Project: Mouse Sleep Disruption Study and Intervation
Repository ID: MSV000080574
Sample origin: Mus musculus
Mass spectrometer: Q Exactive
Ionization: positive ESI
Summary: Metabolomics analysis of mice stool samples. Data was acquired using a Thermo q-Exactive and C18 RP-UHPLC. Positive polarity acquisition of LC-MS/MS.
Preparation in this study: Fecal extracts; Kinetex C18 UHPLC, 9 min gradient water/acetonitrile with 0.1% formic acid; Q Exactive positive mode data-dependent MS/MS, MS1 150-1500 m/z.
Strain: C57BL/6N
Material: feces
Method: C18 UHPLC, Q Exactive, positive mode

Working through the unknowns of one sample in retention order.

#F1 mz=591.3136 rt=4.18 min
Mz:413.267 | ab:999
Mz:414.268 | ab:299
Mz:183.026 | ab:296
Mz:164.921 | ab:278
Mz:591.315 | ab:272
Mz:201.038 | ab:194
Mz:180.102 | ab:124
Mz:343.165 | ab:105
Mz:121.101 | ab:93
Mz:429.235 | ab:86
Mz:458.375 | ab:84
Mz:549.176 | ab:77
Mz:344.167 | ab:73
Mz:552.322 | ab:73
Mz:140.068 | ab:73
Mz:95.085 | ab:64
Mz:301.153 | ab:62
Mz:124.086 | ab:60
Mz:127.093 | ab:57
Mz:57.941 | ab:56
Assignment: C30H48NaO10+; most likely C30H48O10 as [M+Na]+. No structure assigned. Likely class: Steroids and steroid derivatives. Another ion of the same compound would help confirm this.
Peak formulas, by exact mass: 95.085 C7H11+ | 121.101 C9H13+ | 183.026 C6H8NaO5+ | 201.038 C6H10NaO6+ | 591.315 C30H48NaO10+ (precursor)

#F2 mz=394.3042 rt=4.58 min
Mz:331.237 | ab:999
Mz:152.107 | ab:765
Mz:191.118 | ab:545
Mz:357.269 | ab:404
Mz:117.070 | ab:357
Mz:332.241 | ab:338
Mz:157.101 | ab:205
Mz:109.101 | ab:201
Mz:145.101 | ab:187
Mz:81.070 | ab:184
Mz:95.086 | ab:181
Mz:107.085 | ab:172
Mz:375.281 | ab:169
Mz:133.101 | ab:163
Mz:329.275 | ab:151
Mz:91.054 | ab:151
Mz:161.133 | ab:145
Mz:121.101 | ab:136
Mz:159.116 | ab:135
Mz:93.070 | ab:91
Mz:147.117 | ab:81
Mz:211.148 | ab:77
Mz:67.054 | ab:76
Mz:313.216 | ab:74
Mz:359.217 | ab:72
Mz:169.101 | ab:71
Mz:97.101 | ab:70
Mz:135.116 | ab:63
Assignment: Fragments with one fitting formula: 169.101 C13H13+, 161.133 C12H17+, 159.116 C12H15+, 157.101 C12H13+, 147.117 C11H15+, 145.101 C11H13+, 135.116 C10H15+, 133.101 C10H13+, 121.101 C9H13+, 117.070 C9H9+, 109.101 C8H13+, 107.085 C8H11+, 97.101 C7H13+, 95.086 C7H11+, 93.070 C7H9+, 91.054 C7H7+, 81.070 C6H9+, 67.054 C5H7+.

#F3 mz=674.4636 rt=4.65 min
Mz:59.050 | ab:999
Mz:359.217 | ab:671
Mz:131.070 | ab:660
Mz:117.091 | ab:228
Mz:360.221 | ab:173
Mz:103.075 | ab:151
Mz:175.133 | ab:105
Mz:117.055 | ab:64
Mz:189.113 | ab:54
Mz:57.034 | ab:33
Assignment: Ion formula probably C39H64NO8+. The call may need more than this one scan.
Peak formulas, by exact mass: 59.050 C3H7O+ | 103.075 C5H11O2+ | 117.055 C5H9O3+ | 117.091 C6H13O2+ | 131.070 C6H11O3+ | 175.133 C9H19O3+ | 189.113 C9H17O4+
Chance of each structure for C39H60O8 [M+NH4]+: CC(C)(C)c1cc(CCC(=O)OCC(CO)(CO)COC(=O)CCc2cc(C(C)(C)C)c(O)c(C(C)(C)C)c2)cc(C(C)(C)C)c1O (0.40) | other (0.60)
